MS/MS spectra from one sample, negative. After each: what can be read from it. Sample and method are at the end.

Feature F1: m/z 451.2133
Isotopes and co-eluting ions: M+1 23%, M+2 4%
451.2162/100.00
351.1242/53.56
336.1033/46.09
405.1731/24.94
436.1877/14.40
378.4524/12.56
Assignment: Tentative composition C27H31O6-. Elutes at 5.4 min. CE 30.
Assigned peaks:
  451.2162 C27H31O6- (precursor)
  405.1731 C25H25O5- (C2H6O lost)
  351.1242 C21H19O5- (C6H12O lost)

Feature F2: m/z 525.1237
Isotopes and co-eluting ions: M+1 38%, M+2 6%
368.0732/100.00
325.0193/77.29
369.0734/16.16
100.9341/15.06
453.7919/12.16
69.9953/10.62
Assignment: Tentative composition C27H23O11-. The selected precursor is its M+2 isotope peak. Elutes at 5.1 min. CE 30.

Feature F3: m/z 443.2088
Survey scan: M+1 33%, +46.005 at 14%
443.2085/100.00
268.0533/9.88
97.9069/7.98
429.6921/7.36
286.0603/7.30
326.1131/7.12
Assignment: Tentative composition C25H31O7-. Another ion of the same compound would help confirm this. Elutes at 5.4 min. CE 30.

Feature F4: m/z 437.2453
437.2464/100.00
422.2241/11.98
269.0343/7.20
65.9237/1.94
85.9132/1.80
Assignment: Tentative composition C26H33N2O4-. The spectrum may be mixed. Elutes at 5.3 min. CE 30.
Assigned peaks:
  437.2464 C26H33N2O4- (precursor)
  422.2241 C25H30N2O4-•

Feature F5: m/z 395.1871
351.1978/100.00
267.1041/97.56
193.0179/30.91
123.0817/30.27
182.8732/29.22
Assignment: Tentative composition C24H27O5-. The spectrum may be mixed. Elutes at 5.3 min. CE 30.
Structure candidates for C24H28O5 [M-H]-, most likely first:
  CCCc1cc(=O)oc2c3c(c4c(c12)OC(C)(C)C=C4)OC(C(C)C)C(C)C3=O (0.10)
  none of these (0.90)
Assigned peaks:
  351.1978 C23H27O3- (CO2 lost)
  267.1041 C17H15O3- (C7H12O2 lost)
  123.0817 C8H11O-

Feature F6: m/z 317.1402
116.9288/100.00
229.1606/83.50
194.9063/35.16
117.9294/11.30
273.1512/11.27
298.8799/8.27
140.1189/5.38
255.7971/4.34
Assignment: Tentative composition C18H21O5-. Much of the strong signal is not assigned to this ion. The spectrum may be mixed. Elutes at 5.2 min. CE 30.

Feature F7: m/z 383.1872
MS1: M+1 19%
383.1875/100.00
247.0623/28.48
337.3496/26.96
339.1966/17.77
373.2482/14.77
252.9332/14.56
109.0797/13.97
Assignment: Tentative composition C23H27O5-. Elutes at 5.3 min. CE 30.

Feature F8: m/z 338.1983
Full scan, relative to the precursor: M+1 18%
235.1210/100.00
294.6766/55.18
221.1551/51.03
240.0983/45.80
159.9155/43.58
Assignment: Tentative composition C18H28NO5-. Elutes at 5.3 min. CE 30.
Assigned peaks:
  235.1210 C13H17NO3-•
  221.1551 C14H21O2- (C4H7NO3 lost)

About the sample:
Organism or sample type: Chryseobacterium timonianum
Instrument: Thermo Orbitrap Exploris 120
Group: psychrophile
Strain: isolate C5
Material: sterilized milk culture
Treatment: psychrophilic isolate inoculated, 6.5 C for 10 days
Method: negative ion mode
This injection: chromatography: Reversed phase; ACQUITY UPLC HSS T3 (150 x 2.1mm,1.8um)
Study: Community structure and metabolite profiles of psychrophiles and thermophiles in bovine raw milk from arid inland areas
